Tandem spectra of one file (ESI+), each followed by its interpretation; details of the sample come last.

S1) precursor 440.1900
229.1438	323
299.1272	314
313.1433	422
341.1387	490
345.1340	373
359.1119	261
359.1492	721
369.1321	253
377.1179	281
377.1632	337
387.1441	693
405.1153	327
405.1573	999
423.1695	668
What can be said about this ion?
Ion C21H30NO9+, likely [M+NH4]+ of C21H26O9; structure open. Confidence 0.91. Retention time: 4.9 min.
Fragment ions: m/z 229.1438 C12H21O4+; m/z 299.1272 C18H19O4+; m/z 313.1433 C19H21O4+; m/z 341.1387 C20H21O5+; m/z 345.1340 C19H21O6+; m/z 359.1119 C19H19O7+; m/z 359.1492 C20H23O6+; m/z 387.1441 C21H23O7+

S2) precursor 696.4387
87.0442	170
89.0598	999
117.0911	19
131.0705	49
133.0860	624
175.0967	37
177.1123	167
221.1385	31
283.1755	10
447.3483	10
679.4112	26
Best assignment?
[M+NH4]+ of C30H62O16, probably HO-PEG15-OH, OCCOCCOCCOCCOCCOCCOCCOCCOCCOCCOCCOCCOCCOCCOCCO. Class: Organooxygen compounds. Confidence 0.89. Retention time: 4.9 min.
Chance of each structure for C30H62O16 [M+NH4]+: HO-PEG15-OH, OCCOCCOCCOCCOCCOCCOCCOCCOCCOCCOCCOCCOCCOCCOCCO 0.89; other 0.11
Fragment ions: m/z 87.0442 C4H7O2+; m/z 89.0598 C4H9O2+; m/z 131.0705 C6H11O3+; m/z 133.0860 C6H13O3+; m/z 177.1123 C8H17O4+

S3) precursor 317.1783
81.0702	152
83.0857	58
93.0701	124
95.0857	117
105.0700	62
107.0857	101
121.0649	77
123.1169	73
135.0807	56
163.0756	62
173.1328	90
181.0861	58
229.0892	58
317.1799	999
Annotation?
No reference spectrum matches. Formula candidates: C16H29O4S+, score 0.42. Low-mass fragments fit 173.1328 C13H17+, 123.1169 C9H15+, 107.0857 C8H11+, 105.0700 C8H9+, 95.0857 C7H11+, 93.0701 C7H9+, 83.0857 C6H11+, 81.0702 C6H9+. Retention time: 4.9 min.

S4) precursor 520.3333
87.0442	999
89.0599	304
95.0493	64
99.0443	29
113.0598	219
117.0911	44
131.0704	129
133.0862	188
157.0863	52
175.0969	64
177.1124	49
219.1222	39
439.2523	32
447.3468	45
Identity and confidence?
[M+NH4]+ of C22H46O12, probably undecaethylene glycol, OCCOCCOCCOCCOCCOCCOCCOCCOCCOCCOCCO. Class: Organooxygen compounds. Confidence 0.71. Retention time: 4.9 min.
Chance of each structure for C22H46O12 [M+NH4]+: undecaethylene glycol, OCCOCCOCCOCCOCCOCCOCCOCCOCCOCCOCCO 0.71; other 0.29
Fragment ions: m/z 87.0442 C4H7O2+; m/z 89.0599 C4H9O2+; m/z 95.0493 C6H7O+; m/z 113.0598 C6H9O2+; m/z 117.0911 C6H13O2+; m/z 131.0704 C6H11O3+; m/z 133.0862 C6H13O3+; m/z 157.0863 C8H13O3+; m/z 175.0969 C8H15O4+; m/z 177.1124 C8H17O4+

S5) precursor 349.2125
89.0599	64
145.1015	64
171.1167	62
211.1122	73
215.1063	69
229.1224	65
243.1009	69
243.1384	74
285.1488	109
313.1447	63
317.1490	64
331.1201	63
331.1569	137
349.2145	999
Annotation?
Reads as calcium adduct ion (CaC13H33N4O4+). Confidence 0.56. Retention time: 4.9 min.

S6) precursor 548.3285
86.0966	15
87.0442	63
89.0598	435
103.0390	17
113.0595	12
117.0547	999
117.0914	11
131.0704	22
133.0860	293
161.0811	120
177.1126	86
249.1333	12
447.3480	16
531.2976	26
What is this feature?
[M+NH4]+ of C23H46O13, probably COC(=O)COCCOCCOCCOCCOCCOCCOCCOCCOCCOCCO. Class: Carboxylic acids and derivatives. Confidence 0.73. Retention time: 4.9 min.
Chance of each structure for C23H46O13 [M+NH4]+: COC(=O)COCCOCCOCCOCCOCCOCCOCCOCCOCCOCCO 0.73; O=C(O)CCOCCOCCOCCOCCOCCOCCOCCOCCOCCOCCO 0.04; other 0.23
Fragment ions: m/z 87.0442 C4H7O2+; m/z 89.0598 C4H9O2+; m/z 117.0547 C5H9O3+; m/z 133.0860 C6H13O3+; m/z 161.0811 C7H13O4+; m/z 177.1126 C8H17O4+

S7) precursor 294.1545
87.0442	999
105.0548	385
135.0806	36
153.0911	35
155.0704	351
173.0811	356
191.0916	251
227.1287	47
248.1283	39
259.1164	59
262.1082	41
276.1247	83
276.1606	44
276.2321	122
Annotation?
Tentatively 3R-[3R-(3R-Hydroxybutyryloxy)-butyryloxy)buteric acid, CC(O)CC(=O)OC(C)CC(=O)OC(C)CC(=O)O (C12H20O7, [M+NH4]+). Class: Carboxylic acids and derivatives. Confidence 0.68. Retention time: 5.0 min.
Chance of each structure for C12H20O7 [M+NH4]+: 3R-[3R-(3R-Hydroxybutyryloxy)-butyryloxy)buteric acid, CC(O)CC(=O)OC(C)CC(=O)OC(C)CC(=O)O 0.68; other 0.32
Fragment ions: m/z 87.0442 C4H7O2+; m/z 105.0548 C4H9O3+; m/z 155.0704 C8H11O3+; m/z 173.0811 C8H13O4+; m/z 191.0916 C8H15O5+

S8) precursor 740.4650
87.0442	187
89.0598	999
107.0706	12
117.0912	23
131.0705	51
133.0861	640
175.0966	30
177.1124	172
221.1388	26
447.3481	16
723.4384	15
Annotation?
[M+NH4]+ of C32H66O17, probably HO-PEG16-OH, OCCOCCOCCOCCOCCOCCOCCOCCOCCOCCOCCOCCOCCOCCOCCOCCO. Class: Organooxygen compounds. Confidence 0.84. Retention time: 5.0 min.
Chance of each structure for C32H66O17 [M+NH4]+: HO-PEG16-OH, OCCOCCOCCOCCOCCOCCOCCOCCOCCOCCOCCOCCOCCOCCOCCOCCO 0.84; other 0.16
Fragment ions: m/z 87.0442 C4H7O2+; m/z 89.0598 C4H9O2+; m/z 131.0705 C6H11O3+; m/z 133.0861 C6H13O3+; m/z 177.1124 C8H17O4+

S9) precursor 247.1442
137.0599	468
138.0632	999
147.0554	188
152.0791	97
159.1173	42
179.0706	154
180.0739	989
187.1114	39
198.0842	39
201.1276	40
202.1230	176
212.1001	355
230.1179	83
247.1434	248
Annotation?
Ion formula probably C14H19N2O2+. Some main peaks are unassigned, so the spectrum may be mixed. Retention time: 5.0 min.

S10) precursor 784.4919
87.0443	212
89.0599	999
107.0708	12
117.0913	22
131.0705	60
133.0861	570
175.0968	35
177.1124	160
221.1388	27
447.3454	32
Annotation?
[M+NH4]+ of C34H70O18, probably HO-PEG17-OH, OCCOCCOCCOCCOCCOCCOCCOCCOCCOCCOCCOCCOCCOCCOCCOCCOCCO. Class: Organooxygen compounds. Confidence 0.87. Retention time: 5.1 min.
Chance of each structure for C34H70O18 [M+NH4]+: HO-PEG17-OH, OCCOCCOCCOCCOCCOCCOCCOCCOCCOCCOCCOCCOCCOCCOCCOCCOCCO 0.87; other 0.13
Fragment ions: m/z 87.0443 C4H7O2+; m/z 89.0599 C4H9O2+; m/z 131.0705 C6H11O3+; m/z 133.0861 C6H13O3+; m/z 177.1124 C8H17O4+

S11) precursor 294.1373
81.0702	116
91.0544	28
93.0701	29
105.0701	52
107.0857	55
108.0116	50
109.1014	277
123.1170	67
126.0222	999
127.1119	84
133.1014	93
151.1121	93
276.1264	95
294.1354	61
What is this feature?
Tentatively the lipid FA 10:1;O amide of taurine (C12H23NO5S, [M+H]+). Confidence 0.53. Retention time: 5.1 min.
Fragment ions: m/z 81.0702 C6H9+; m/z 105.0701 C8H9+; m/z 107.0857 C8H11+; m/z 108.0116 C2H6NO2S+; m/z 109.1014 C8H13+; m/z 123.1170 C9H15+; m/z 126.0222 C2H8NO3S+; m/z 127.1119 C8H15O+; m/z 133.1014 C10H13+; m/z 151.1121 C10H15O+; m/z 276.1264 C12H22NO4S+; m/z 294.1354 C12H24NO5S+ (precursor)

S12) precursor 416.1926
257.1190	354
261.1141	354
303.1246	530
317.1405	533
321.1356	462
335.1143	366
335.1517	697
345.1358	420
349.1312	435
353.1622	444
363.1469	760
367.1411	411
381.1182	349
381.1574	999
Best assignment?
Ion formula C19H30NO9+; adduct and structure open. A better scan would help confirm this. Retention time: 5.1 min.

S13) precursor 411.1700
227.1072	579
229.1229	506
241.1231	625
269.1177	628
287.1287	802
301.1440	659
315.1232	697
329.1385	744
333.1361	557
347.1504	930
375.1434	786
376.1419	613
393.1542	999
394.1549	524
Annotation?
Reads as calcium adduct ion (CaC16H34NO6Cl+). Confidence 0.68. Retention time: 5.1 min.

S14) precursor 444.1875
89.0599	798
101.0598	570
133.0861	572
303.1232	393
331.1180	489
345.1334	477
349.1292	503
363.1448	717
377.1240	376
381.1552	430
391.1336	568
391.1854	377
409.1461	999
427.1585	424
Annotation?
Ion C20H30NO10+, likely [M+NH4]+ of C20H26O10; structure open. A better scan would help confirm this. Confidence 0.91. Retention time: 5.1 min.
Fragment ions: m/z 89.0599 C4H9O2+; m/z 101.0598 C5H9O2+; m/z 133.0861 C6H13O3+; m/z 303.1232 C17H19O5+; m/z 331.1180 C18H19O6+; m/z 345.1334 C19H21O6+; m/z 349.1292 C18H21O7+; m/z 363.1448 C19H23O7+; m/z 377.1240 C19H21O8+; m/z 381.1552 C19H25O8+

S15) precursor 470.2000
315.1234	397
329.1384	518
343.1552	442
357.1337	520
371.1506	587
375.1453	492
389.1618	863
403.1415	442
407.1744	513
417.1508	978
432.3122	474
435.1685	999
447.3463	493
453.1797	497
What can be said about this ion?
Ion formula C20H33NNaO10+; adduct and structure open. This ion alone may not settle the call. Retention time: 5.1 min.

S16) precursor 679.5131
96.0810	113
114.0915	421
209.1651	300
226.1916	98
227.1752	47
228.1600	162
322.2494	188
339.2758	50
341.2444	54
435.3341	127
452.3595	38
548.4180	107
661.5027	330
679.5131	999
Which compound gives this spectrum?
Ion formula probably C36H67N6O6+. A better scan would help confirm this. Confidence 0.88. Retention time: 5.2 min.
Fragment ions: m/z 96.0810 C6H10N+; m/z 114.0915 C6H12NO+; m/z 209.1651 C12H21N2O+; m/z 226.1916 C12H24N3O+; m/z 227.1752 C12H23N2O2+; m/z 228.1600 C12H22NO3+; m/z 322.2494 C18H32N3O2+; m/z 339.2758 C18H35N4O2+; m/z 435.3341 C24H43N4O3+; m/z 452.3595 C24H46N5O3+; m/z 548.4180 C30H54N5O4+; m/z 661.5027 C36H65N6O5+; m/z 679.5131 C36H67N6O6+ (precursor)

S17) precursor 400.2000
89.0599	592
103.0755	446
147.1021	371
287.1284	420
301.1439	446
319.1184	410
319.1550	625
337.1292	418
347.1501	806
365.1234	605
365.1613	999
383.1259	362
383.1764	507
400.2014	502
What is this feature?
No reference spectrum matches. Formula: undetermined. Low-mass fragments fit 147.1021 C7H15O3+, 103.0755 C5H11O2+, 89.0599 C4H9O2+. Often a marker: 89.0599 (polyethylene glycol unit); isomers are possible. Retention time: 5.2 min.

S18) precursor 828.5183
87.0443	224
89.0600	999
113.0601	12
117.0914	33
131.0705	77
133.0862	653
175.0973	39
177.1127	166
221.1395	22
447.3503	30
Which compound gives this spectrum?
[M+NH4]+ of C36H74O19, probably OCCOCCOCCOCCOCCOCCOCCOCCOCCOCCOCCOCCOCCOCCOCCOCCOCCOCCO. Class: Organooxygen compounds. Confidence 0.70. Retention time: 5.2 min.
Chance of each structure for C36H74O19 [M+NH4]+: OCCOCCOCCOCCOCCOCCOCCOCCOCCOCCOCCOCCOCCOCCOCCOCCOCCOCCO 0.70; other 0.30
Fragment ions: m/z 87.0443 C4H7O2+; m/z 89.0600 C4H9O2+; m/z 131.0705 C6H11O3+; m/z 133.0862 C6H13O3+; m/z 177.1127 C8H17O4+

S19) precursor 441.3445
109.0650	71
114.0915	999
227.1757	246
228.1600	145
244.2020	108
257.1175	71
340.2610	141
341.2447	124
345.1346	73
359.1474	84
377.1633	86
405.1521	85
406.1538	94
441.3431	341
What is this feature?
Ion C23H45N4O4+, likely [M+H]+ of C23H44N4O4; structure open. Confidence 0.85. Retention time: 5.2 min.
Fragment ions: m/z 109.0650 C7H9O+; m/z 114.0915 C6H12NO+; m/z 227.1757 C12H23N2O2+; m/z 228.1600 C12H22NO3+; m/z 244.2020 C12H26N3O2+; m/z 341.2447 C18H33N2O4+; m/z 441.3431 C23H45N4O4+ (precursor)

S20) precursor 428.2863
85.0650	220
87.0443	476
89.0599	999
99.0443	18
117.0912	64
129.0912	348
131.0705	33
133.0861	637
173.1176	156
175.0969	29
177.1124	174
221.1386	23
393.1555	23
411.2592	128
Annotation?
Tentatively C=CCOCCOCCOCCOCCOCCOCCOCCOCCO (C19H38O9, [M+NH4]+). Class: Organooxygen compounds. Confidence 0.62. Retention time: 5.2 min.
Chance of each structure for C19H38O9 [M+NH4]+: C=CCOCCOCCOCCOCCOCCOCCOCCOCCO 0.62; C=C(C)OCCOCCOCCOCCOCCOCCOCCOCCO 0.05; other 0.33
Fragment ions: m/z 85.0650 C5H9O+; m/z 87.0443 C4H7O2+; m/z 89.0599 C4H9O2+; m/z 117.0912 C6H13O2+; m/z 129.0912 C7H13O2+; m/z 133.0861 C6H13O3+; m/z 173.1176 C9H17O3+; m/z 177.1124 C8H17O4+; m/z 411.2592 C19H39O9+

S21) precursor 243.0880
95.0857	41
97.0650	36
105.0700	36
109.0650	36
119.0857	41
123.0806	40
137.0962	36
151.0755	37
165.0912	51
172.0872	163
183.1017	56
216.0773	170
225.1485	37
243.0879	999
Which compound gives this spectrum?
Likely lumichrome, Cc1cc2nc3[nH]c(=O)[nH]c(=O)c3nc2cc1C or a close isomer (C12H10N4O2, [M+H]+). Retention time: 5.3 min.

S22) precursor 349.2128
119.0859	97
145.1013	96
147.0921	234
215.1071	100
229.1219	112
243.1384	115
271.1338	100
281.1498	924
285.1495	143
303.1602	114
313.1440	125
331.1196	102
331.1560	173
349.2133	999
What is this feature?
Ion formula probably C19H29N2O4+. Confidence 0.58. Retention time: 5.3 min.
Fragment ions: m/z 119.0859 C9H11+; m/z 145.1013 C11H13+; m/z 147.0921 C9H11N2+; m/z 215.1071 C14H15O2+; m/z 229.1219 C15H17O2+; m/z 243.1384 C16H19O2+; m/z 271.1338 C17H19O3+; m/z 281.1498 C14H21N2O4+; m/z 285.1495 C18H21O3+; m/z 303.1602 C18H23O4+; m/z 349.2133 C19H29N2O4+ (precursor)

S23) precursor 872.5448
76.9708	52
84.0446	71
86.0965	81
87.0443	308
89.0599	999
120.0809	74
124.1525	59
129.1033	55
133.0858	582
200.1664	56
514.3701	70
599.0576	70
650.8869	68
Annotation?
[M+NH4]+ of C38H78O20, probably OCCOCCOCCOCCOCCOCCOCCOCCOCCOCCOCCOCCOCCOCCOCCOCCOCCOCCOCCO. Class: Organooxygen compounds. Confidence 0.70. Retention time: 5.3 min.
Chance of each structure for C38H78O20 [M+NH4]+: OCCOCCOCCOCCOCCOCCOCCOCCOCCOCCOCCOCCOCCOCCOCCOCCOCCOCCOCCO 0.70; other 0.30
Fragment ions: m/z 87.0443 C4H7O2+; m/z 89.0599 C4H9O2+; m/z 133.0858 C6H13O3+

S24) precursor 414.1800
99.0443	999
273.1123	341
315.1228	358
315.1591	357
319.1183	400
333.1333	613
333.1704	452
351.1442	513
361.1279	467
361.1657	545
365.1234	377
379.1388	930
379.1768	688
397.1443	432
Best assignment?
Reads as metal adduct ion. A better scan would help confirm this. Confidence 0.73. Retention time: 5.3 min.

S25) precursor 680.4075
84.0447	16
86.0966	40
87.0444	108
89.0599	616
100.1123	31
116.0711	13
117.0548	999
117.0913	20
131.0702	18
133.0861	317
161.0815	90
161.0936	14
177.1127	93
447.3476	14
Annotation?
Tentatively COC(=O)COCCOCCOCCOCCOCCOCCOCCOCCOCCOCCOCCOCCOCCO (C29H58O16, [M+NH4]+). Class: Carboxylic acids and derivatives. Confidence 0.69. Retention time: 5.4 min.
Chance of each structure for C29H58O16 [M+NH4]+: COC(=O)COCCOCCOCCOCCOCCOCCOCCOCCOCCOCCOCCOCCOCCO 0.69; O=C(O)CCOCCOCCOCCOCCOCCOCCOCCOCCOCCOCCOCCOCCOCCO 0.03; other 0.28
Fragment ions: m/z 87.0444 C4H7O2+; m/z 89.0599 C4H9O2+; m/z 117.0548 C5H9O3+; m/z 133.0861 C6H13O3+; m/z 161.0815 C7H13O4+; m/z 177.1127 C8H17O4+

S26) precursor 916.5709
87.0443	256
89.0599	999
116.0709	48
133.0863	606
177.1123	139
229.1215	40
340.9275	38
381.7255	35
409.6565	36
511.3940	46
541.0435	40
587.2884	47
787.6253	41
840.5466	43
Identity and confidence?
[M+NH4]+ of C40H82O21, probably OCCOCCOCCOCCOCCOCCOCCOCCOCCOCCOCCOCCOCCOCCOCCOCCOCCOCCOCCOCCO. Class: Organooxygen compounds. Confidence 0.75. Retention time: 5.4 min.
Chance of each structure for C40H82O21 [M+NH4]+: OCCOCCOCCOCCOCCOCCOCCOCCOCCOCCOCCOCCOCCOCCOCCOCCOCCOCCOCCOCCO 0.75; other 0.25
Fragment ions: m/z 87.0443 C4H7O2+; m/z 89.0599 C4H9O2+; m/z 133.0863 C6H13O3+; m/z 177.1123 C8H17O4+

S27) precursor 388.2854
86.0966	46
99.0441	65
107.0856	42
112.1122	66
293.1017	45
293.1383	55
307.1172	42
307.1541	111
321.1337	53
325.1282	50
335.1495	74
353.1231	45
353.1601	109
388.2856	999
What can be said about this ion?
Ion formula probably C24H38NO3+. A better scan would help confirm this. Retention time: 5.4 min.

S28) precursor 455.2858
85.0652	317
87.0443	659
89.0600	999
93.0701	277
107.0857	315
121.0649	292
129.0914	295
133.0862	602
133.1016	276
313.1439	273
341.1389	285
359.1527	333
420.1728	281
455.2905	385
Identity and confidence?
Ion formula probably C21H43O10+. This ion alone may not settle the call. Confidence 0.80. Retention time: 5.4 min.
Fragment ions: m/z 85.0652 C5H9O+; m/z 87.0443 C4H7O2+; m/z 89.0600 C4H9O2+; m/z 93.0701 C7H9+; m/z 107.0857 C8H11+; m/z 121.0649 C8H9O+; m/z 129.0914 C7H13O2+; m/z 133.0862 C6H13O3+; m/z 133.1016 C10H13+; m/z 455.2905 C21H43O10+ (precursor)

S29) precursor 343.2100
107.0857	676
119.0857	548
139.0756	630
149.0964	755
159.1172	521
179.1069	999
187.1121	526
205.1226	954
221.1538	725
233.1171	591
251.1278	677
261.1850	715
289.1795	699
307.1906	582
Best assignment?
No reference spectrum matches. Formula: undetermined. Low-mass fragments fit 159.1172 C12H15+, 149.0964 C10H13O+, 139.0756 C8H11O2+, 119.0857 C9H11+, 107.0857 C8H11+. Retention time: 5.5 min.

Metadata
Source given for the study: environmental samples
Mass spectrometer: Q Exactive
Study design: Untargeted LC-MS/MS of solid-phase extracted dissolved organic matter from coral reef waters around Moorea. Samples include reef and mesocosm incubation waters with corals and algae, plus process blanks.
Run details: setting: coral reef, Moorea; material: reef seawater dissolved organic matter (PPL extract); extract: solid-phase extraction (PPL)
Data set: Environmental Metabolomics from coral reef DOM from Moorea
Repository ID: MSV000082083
